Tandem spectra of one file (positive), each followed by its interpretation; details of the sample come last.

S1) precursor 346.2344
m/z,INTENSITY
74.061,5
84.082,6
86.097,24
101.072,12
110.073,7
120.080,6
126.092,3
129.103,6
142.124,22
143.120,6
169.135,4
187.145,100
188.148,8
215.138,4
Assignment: [M+H]+ of C16H31N3O5; a weak lead is Thr-Leu-Ile, CCC(C)C(NC(=O)C(CC(C)C)NC(=O)C(N)C(C)O)C(=O)O or something close to it. RT 187 s.
Fragment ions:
74.061 = C3H8NO+
84.082 = C5H10N+
86.097 = C5H12N+
101.072 = C4H9N2O+
120.080 = C8H10N+
129.103 = C6H13N2O+
142.124 = C8H16NO+
143.120 = C7H15N2O+
187.145 = C9H19N2O2+
Candidates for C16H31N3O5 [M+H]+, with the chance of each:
Thr-Ile-Leu, CCC(C)C(NC(=O)C(N)C(C)O)C(=O)NC(CC(C)C)C(=O)O: 0.10
Thr-Ile-Ile, CCC(C)C(NC(=O)C(NC(=O)C(N)C(C)O)C(C)CC)C(=O)O: 0.08
Thr-Leu-Ile, CCC(C)C(NC(=O)C(CC(C)C)NC(=O)C(N)C(C)O)C(=O)O: 0.05
Thr-Leu-Leu, CC(C)CC(NC(=O)C(CC(C)C)NC(=O)C(N)C(C)O)C(=O)O: 0.04
not listed: 0.73

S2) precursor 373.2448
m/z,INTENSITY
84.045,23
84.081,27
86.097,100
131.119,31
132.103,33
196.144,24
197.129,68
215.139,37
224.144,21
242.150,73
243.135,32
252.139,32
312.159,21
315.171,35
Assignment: Ion C17H33N4O5+, likely [M+H]+ of C17H32N4O5; structure open. RT 192 s.
Fragment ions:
84.045 = C4H6NO+
84.081 = C5H10N+
86.097 = C5H12N+
131.119 = C6H15N2O+
132.103 = C6H14NO2+
196.144 = C10H18N3O+
197.129 = C10H17N2O2+
215.139 = C10H19N2O3+
224.144 = C16H18N+
242.150 = C11H20N3O3+
243.135 = C11H19N2O4+

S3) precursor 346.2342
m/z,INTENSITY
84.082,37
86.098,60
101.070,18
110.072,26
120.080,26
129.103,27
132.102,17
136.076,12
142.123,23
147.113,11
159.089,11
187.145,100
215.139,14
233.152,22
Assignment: Ion C16H32N3O5+, likely [M+H]+ of C16H31N3O5; structure open. RT 194 s.
Fragment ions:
84.082 = C5H10N+
86.098 = C5H12N+
101.070 = C4H9N2O+
110.072 = C5H8N3+
120.080 = C8H10N+
129.103 = C6H13N2O+
132.102 = C6H14NO2+
136.076 = C8H10NO+
142.123 = C8H16NO+
147.113 = C6H15N2O2+
187.145 = C9H19N2O2+
215.139 = C10H19N2O3+
Candidates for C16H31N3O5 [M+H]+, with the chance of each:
Thr-Ile-Ile, CCC(C)C(NC(=O)C(NC(=O)C(N)C(C)O)C(C)CC)C(=O)O: 0.29
Thr-Leu-Ile, CCC(C)C(NC(=O)C(CC(C)C)NC(=O)C(N)C(C)O)C(=O)O: 0.13
Thr-Ile-Leu, CCC(C)C(NC(=O)C(N)C(C)O)C(=O)NC(CC(C)C)C(=O)O: 0.10
Ile-Thr-Ile, CCC(C)C(N)C(=O)NC(C(=O)NC(C(=O)O)C(C)CC)C(C)O: 0.06
not listed: 0.42

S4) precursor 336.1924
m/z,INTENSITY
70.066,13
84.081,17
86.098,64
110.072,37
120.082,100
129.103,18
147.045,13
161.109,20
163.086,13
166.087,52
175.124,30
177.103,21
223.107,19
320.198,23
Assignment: Ion C17H26N3O4+, likely [M+H]+ of C17H25N3O4; structure open. RT 198 s.
Fragment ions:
70.066 = C4H8N+
84.081 = C5H10N+
86.098 = C5H12N+
110.072 = C5H8N3+
120.082 = C8H10N+
129.103 = C6H13N2O+
147.045 = C9H7O2+
161.109 = C10H13N2+
163.086 = C9H11N2O+
166.087 = C9H12NO2+
175.124 = C11H15N2+
177.103 = C10H13N2O+
223.107 = C11H15N2O3+
Candidates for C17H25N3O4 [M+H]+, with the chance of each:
Leu-Gly-Phe, CC(C)CC(N)C(=O)NCC(=O)NC(Cc1ccccc1)C(=O)O: 0.23
Gly-Leu-Phe, CC(C)CC(NC(=O)CN)C(=O)NC(Cc1ccccc1)C(=O)O: 0.22
Ile-Gly-Phe, CCC(C)C(N)C(=O)NCC(=O)NC(Cc1ccccc1)C(=O)O: 0.05
Gly-Ile-Phe, CCC(C)C(NC(=O)CN)C(=O)NC(Cc1ccccc1)C(=O)O: 0.03
not listed: 0.47

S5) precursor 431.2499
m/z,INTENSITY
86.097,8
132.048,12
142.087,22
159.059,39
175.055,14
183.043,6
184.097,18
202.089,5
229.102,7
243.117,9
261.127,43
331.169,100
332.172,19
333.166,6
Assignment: Ion C19H35N4O7+, likely [M+H]+ of C19H34N4O7; structure open. This scan alone may not settle the call. RT 201 s.
Fragment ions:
86.097 = C5H12N+
142.087 = C7H12NO2+
184.097 = C9H14NO3+
202.089 = C12H12NO2+
243.117 = C7H19N2O7+
331.169 = C18H23N2O4+
333.166 = C14H25N2O7+ (C5H10N2 lost)

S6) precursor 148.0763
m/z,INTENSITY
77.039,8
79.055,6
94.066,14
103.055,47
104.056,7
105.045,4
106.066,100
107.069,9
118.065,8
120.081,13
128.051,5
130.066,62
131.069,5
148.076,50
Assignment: [M+H]+ of C9H9NO, probably O=C1CCc2ccccc2N1. RT 206 s.
Fragment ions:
77.039 = C6H5+ phenyl
79.055 = C6H7+ (C3H3NO lost)
94.066 = C6H8N+ (C3H2O lost)
103.055 = C8H7+ (CH3NO lost)
106.066 = C7H8N+ (C2H2O lost)
118.065 = C8H8N+ (CH2O lost)
120.081 = C8H10N+ (CO lost)
130.066 = C9H8N+ (H2O lost)
148.076 = precursor
Candidates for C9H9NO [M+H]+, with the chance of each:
O=C1CCc2ccccc2N1: 0.82
not listed: 0.18

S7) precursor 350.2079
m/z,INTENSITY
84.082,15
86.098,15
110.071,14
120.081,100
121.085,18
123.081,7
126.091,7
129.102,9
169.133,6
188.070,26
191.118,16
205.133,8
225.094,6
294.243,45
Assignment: Ion C18H28N3O4+, likely [M+H]+ of C18H27N3O4; structure open. This scan alone may not settle the call. RT 208 s.
Fragment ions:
84.082 = C5H10N+
86.098 = C5H12N+
110.071 = C5H8N3+
120.081 = C8H10N+
123.081 = C8H11O+
126.091 = C7H12NO+
129.102 = C6H13N2O+
169.133 = C9H17N2O+
188.070 = C11H10NO2+
191.118 = C11H15N2O+
205.133 = C12H17N2O+
225.094 = C15H13O2+
Candidates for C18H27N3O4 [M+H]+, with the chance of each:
Ala-Leu-Phe, CC(C)CC(NC(=O)C(C)N)C(=O)NC(Cc1ccccc1)C(=O)O: 0.08
Leu-Ala-Phe, CC(C)CC(N)C(=O)NC(C)C(=O)NC(Cc1ccccc1)C(=O)O: 0.06
Ala-Phe-Leu, CC(C)CC(NC(=O)C(Cc1ccccc1)NC(=O)C(C)N)C(=O)O: 0.04
Ala-Ile-Phe, CCC(C)C(NC(=O)C(C)N)C(=O)NC(Cc1ccccc1)C(=O)O: 0.03
not listed: 0.79

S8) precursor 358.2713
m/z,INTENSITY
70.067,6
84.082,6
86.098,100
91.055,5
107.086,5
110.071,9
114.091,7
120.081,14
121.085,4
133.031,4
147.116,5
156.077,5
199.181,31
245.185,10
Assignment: [M+H]+ of C18H35N3O4; a weak lead is Leu-leu-leu, CC(C)CC(N)C(=O)NC(CC(C)C)C(=O)NC(CC(C)C)C(=O)O or something close to it. RT 213 s.
Fragment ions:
70.067 = C4H8N+
84.082 = C5H10N+
86.098 = C5H12N+
91.055 = C7H7+
107.086 = C8H11+
110.071 = C5H8N3+
114.091 = C6H12NO+
120.081 = C8H10N+
147.116 = C11H15+
156.077 = C6H10N3O2+
199.181 = C11H23N2O+
245.185 = C12H25N2O3+
Candidates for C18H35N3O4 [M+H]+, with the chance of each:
Leu-leu-leu, CC(C)CC(N)C(=O)NC(CC(C)C)C(=O)NC(CC(C)C)C(=O)O: 0.19
Ile-Ile-Ile, CCC(C)C(N)C(=O)NC(C(=O)NC(C(=O)O)C(C)CC)C(C)CC: 0.05
not listed: 0.76

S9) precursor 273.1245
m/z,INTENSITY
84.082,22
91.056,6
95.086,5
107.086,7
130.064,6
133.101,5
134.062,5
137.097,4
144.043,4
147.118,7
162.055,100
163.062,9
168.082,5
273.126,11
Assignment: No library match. Candidate ion formulas, none certain: C15H17N2O3+ (78% of fragment height). Low-mass fragments fit 84.082 C5H10N+. Commonly read as 84.082 (lysine or pipecolate immonium), though other structures fit. RT 215 s.

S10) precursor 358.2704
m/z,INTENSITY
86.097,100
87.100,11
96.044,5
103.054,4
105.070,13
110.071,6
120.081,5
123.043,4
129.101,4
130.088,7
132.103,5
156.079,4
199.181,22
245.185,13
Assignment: [M+H]+ of C18H35N3O4; a weak lead is Leu-Leu-Ile, CCC(C)C(NC(=O)C(CC(C)C)NC(=O)C(N)CC(C)C)C(=O)O or something close to it. RT 217 s.
Fragment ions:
86.097 = C5H12N+
96.044 = C5H6NO+
105.070 = C8H9+
110.071 = C5H8N3+
120.081 = C8H10N+
129.101 = C6H13N2O+
130.088 = C6H12NO2+
132.103 = C6H14NO2+
199.181 = C11H23N2O+
245.185 = C12H25N2O3+
Candidates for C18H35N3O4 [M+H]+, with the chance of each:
Leu-leu-leu, CC(C)CC(N)C(=O)NC(CC(C)C)C(=O)NC(CC(C)C)C(=O)O: 0.13
Leu-Leu-Ile, CCC(C)C(NC(=O)C(CC(C)C)NC(=O)C(N)CC(C)C)C(=O)O: 0.04
Ile-Ile-Ile, CCC(C)C(N)C(=O)NC(C(=O)NC(C(=O)O)C(C)CC)C(C)CC: 0.03
not listed: 0.80

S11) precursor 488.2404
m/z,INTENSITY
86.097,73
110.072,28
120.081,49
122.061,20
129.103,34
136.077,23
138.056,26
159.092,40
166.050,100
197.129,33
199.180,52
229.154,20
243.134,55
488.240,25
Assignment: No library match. No formula scored well. Low-mass fragments fit 86.097 C5H12N+. Commonly read as 86.097 (leucine or isoleucine immonium), though other structures fit. RT 219 s.

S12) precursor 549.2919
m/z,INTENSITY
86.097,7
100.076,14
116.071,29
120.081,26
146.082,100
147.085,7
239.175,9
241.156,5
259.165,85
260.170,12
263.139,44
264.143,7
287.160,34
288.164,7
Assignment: Best ion formula, uncertain: C27H41N4O8+. RT 221 s.
Fragment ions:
86.097 = C5H12N+
100.076 = C5H10NO+
116.071 = C5H10NO2+
120.081 = C8H10N+
146.082 = C6H12NO3+
239.175 = C13H23N2O2+
241.156 = C12H21N2O3+
259.165 = C12H23N2O4+
263.139 = C14H19N2O3+
287.160 = C13H23N2O5+

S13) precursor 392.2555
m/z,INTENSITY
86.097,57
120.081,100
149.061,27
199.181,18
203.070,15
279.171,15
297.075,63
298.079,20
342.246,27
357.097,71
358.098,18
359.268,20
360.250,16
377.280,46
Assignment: Ion C21H34N3O4+, likely [M+H]+ of C21H33N3O4; structure open. This scan alone may not settle the call. RT 228 s.
Fragment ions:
86.097 = C5H12N+
120.081 = C8H10N+
149.061 = C9H9O2+
199.181 = C11H23N2O+
203.070 = C12H11O3+
279.171 = C15H23N2O3+
Candidates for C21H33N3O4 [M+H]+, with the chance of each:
Leu-Phe-Leu, CC(C)CC(N)C(=O)NC(Cc1ccccc1)C(=O)NC(CC(C)C)C(=O)O: 0.12
Ile-Phe-Leu, CCC(C)C(N)C(=O)NC(Cc1ccccc1)C(=O)NC(CC(C)C)C(=O)O: 0.09
Phe-Leu-Leu, CC(C)CC(NC(=O)C(CC(C)C)NC(=O)C(N)Cc1ccccc1)C(=O)O: 0.07
Phe-Leu-Ile, CCC(C)C(NC(=O)C(CC(C)C)NC(=O)C(N)Cc1ccccc1)C(=O)O: 0.06
Phe-Ile-Leu, CCC(C)C(NC(=O)C(N)Cc1ccccc1)C(=O)NC(CC(C)C)C(=O)O: 0.05
not listed: 0.61

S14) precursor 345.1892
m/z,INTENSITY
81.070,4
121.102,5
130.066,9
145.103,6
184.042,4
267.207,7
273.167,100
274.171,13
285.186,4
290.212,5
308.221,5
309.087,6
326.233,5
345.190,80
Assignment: Ion C15H30NaO7+, likely [M+Na]+ of C15H30O7; structure open. This scan alone may not settle the call. RT 236 s.
Fragment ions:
121.102 = C9H13+
345.190 = precursor
Candidates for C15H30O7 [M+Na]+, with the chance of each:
CCCCOCCOCCOCCOCCOCCC(=O)O: 0.33
not listed: 0.67

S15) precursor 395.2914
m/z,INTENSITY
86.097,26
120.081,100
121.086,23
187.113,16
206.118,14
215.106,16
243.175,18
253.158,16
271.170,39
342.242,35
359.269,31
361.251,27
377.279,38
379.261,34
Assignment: Best ion formula, uncertain: C22H39N2O4+. This scan alone may not settle the call. RT 236 s.
Fragment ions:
86.097 = C5H12N+
120.081 = C8H10N+
187.113 = C13H15O+
206.118 = C12H16NO2+
215.106 = C14H15O2+
253.158 = C13H21N2O3+
342.242 = C22H32NO2+ (2 H2O + NH3 lost)
359.269 = C22H35N2O2+ (2 H2O lost)
361.251 = C21H33N2O3+ (CH6O lost)
377.279 = C22H37N2O3+ (H2O lost)
379.261 = C21H35N2O4+ (CH4 lost)

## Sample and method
Source: Mus musculus
MS platform: maXis
Preparation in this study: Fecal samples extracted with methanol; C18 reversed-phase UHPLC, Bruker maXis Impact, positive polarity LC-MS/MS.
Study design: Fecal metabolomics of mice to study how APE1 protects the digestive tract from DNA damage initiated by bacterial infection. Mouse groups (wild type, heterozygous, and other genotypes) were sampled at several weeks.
Run details: extract: methanol; material: feces; method: C18 RP-UHPLC, positive mode, maXis Impact
Data set: SEED Mouse Fecal
